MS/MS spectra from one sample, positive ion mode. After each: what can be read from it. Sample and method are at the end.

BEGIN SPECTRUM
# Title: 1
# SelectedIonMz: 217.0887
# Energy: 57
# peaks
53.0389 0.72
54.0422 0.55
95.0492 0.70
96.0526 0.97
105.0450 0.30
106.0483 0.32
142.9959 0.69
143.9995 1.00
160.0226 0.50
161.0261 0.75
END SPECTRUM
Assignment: Reads as magnesium adduct ion (MgC4H16N3O4Na+). It comes off at 354 s.

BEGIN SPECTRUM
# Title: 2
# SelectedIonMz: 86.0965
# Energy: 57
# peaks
53.0025 0.06
56.0498 0.07 C3H6N+ (C2H6 lost)
57.0576 0.16
58.0654 0.09 C3H8N+ (C2H4 lost)
68.0494 0.04
69.0336 0.13
69.0699 0.33 C5H9+ (NH3 lost)
70.0655 0.05 C4H8N+ (CH4 lost)
86.0965 1.00 C5H12N+ precursor
END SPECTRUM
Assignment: C5H12N+; most likely C5H11N as [M+H]+. No structure assigned. It comes off at 355 s.
Candidates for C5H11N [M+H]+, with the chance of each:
- pentan-2-imine, CCCC(C)=N (0.07)
- Piperidine, C1CCNCC1 (0.07)
- something else (0.86)

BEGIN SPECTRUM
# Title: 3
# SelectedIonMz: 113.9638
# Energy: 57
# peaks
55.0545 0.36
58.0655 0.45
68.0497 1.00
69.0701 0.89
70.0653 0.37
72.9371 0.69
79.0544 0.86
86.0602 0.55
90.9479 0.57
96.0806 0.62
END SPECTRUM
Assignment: Reads as iron adduct ion (FeC2H4NO+). It comes off at 355 s.

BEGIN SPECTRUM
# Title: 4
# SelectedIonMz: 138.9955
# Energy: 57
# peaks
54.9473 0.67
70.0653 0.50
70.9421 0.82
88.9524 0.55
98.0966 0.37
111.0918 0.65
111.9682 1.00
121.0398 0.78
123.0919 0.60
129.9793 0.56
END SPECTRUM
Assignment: Likely inorganic or metal-containing ion. It comes off at 355 s.

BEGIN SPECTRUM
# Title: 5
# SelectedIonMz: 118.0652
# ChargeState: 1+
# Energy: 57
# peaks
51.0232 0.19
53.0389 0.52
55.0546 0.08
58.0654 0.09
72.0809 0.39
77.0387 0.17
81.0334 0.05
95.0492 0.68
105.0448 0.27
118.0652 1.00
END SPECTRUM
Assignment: Composition C8H8N+; not identified further. It comes off at 356 s.

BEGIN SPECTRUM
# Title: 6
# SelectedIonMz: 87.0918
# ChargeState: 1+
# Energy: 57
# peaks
59.0606 0.04 C2H7N2+ (C2H4 lost)
70.0653 0.43 C4H8N+ (NH3 lost)
87.0918 1.00 C4H11N2+ precursor
END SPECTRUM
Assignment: C4H11N2+; most likely C4H10N2 as [M+H]+. No structure assigned. It comes off at 356 s.

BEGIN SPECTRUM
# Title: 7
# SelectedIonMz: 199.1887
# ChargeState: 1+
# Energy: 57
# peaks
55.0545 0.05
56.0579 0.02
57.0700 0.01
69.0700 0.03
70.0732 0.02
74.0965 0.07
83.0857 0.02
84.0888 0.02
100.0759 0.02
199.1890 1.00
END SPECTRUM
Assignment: Fragments with one fitting formula: 74.0965 C4H12N+. It comes off at 356 s.

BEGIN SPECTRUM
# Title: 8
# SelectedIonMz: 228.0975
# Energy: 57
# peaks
55.0546 0.19 C4H7+ (C5H7N3O4 lost)
67.0542 0.26 C5H7+ (C4H7N3O4 lost)
81.0697 0.21 C6H9+ (C3H5N3O4 lost)
95.0490 0.18 C6H7O+ (C3H7N3O3 lost)
95.0855 0.34 C7H11+ (C2H3N3O4 lost)
109.1018 0.20 C8H13+ (CHN3O4 lost)
112.0507 1.00 C4H6N3O+ (C5H8O3 lost)
141.0007 0.19
172.0427 0.32
175.1479 0.24
END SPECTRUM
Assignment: Tentatively Deoxycytidine, N=c1ccn(C2CC(O)C(CO)O2)c(O)n1 or a related isomer (C9H13N3O4, [M+H]+). The spectrum may be mixed. It comes off at 357 s.
Candidates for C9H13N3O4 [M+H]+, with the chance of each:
- Deoxycytidine, N=c1ccn(C2CC(O)C(CO)O2)c(O)n1 (0.34)
- CC1OC(n2ccc(N)nc2=O)C(O)C1O (0.04)
- Pentopyranine-C, N=c1ccn(C2OCC(O)CC2O)c(O)n1 (0.03)
- something else (0.59)

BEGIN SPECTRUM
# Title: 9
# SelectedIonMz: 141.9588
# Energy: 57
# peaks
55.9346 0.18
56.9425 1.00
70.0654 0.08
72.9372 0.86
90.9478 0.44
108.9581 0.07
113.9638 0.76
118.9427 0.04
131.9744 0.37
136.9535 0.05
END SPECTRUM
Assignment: Likely inorganic or metal-containing ion. It comes off at 357 s.

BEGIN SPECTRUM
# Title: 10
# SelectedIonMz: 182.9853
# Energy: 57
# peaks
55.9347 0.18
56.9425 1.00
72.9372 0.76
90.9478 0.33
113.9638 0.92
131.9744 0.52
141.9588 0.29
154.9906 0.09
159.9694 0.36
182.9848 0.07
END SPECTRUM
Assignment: Likely inorganic or metal-containing ion. It comes off at 357 s.

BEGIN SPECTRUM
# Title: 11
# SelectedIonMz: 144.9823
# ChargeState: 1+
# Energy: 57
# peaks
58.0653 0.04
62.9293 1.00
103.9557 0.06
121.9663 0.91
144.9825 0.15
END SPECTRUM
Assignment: Likely inorganic or metal-containing ion. It comes off at 358 s.

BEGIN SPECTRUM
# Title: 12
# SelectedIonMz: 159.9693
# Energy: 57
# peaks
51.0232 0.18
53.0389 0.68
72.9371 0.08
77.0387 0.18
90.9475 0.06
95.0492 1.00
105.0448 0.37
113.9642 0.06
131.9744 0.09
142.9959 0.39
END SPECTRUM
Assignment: Not annotated. It comes off at 358 s.

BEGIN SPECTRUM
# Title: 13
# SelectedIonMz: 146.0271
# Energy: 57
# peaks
58.9952 0.78 C2H3S+ (C3H5NO2 lost)
59.9304 0.04
62.9292 0.08
64.9274 0.25
86.9901 0.14 C3H3OS+ (C2H5NO lost)
100.0216 1.00 C4H6NS+ (CH2O2 lost)
105.0006 0.18 C3H5O2S+ (C2H3N lost)
118.9676 0.05
123.9644 0.23
146.0272 0.26 C5H8NO2S+ precursor
END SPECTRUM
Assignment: C5H8NO2S+; most likely C5H7NO2S as [M+H]+. No structure assigned. It comes off at 358 s.
Candidates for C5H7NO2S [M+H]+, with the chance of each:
- 2-methyl-4,5-dihydro-1,3-thiazole-4-carboxylic acid, CC1=NC(C(=O)O)CS1 (0.39)
- 5-methyl-2H-1,3-thiazole-5-carboxylic acid, CC1(C(=O)O)C=NCS1 (0.06)
- 2-methyl-5H-1,3-thiazole-2-carboxylic acid, CC1(C(=O)O)N=CCS1 (0.05)
- 3,6-dihydro-2H-1,4-thiazine-3-carboxylic acid, O=C(O)C1CSCC=N1 (0.05)
- something else (0.45)

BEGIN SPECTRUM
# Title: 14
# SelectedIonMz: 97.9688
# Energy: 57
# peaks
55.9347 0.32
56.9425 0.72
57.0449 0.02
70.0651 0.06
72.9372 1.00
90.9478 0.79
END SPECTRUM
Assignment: Likely inorganic or metal-containing ion. It comes off at 359 s.

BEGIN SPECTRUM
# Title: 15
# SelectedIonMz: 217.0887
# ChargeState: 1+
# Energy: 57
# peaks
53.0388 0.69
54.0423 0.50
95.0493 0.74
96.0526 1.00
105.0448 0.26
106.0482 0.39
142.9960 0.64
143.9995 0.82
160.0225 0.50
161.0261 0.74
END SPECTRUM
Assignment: Reads as magnesium adduct ion (MgC4H16N3O4Na+). It comes off at 359 s.

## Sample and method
Species named by the depositors: Eggerthella lenta
Instrument: Thermo Q Exactive HF hybrid Orbitrap
Sample: chromatography: HILIC; ACQUITY UPLC BEH Amide (150 x 2.1mm,1.7um); material: Bacterial culture supernatant
Study: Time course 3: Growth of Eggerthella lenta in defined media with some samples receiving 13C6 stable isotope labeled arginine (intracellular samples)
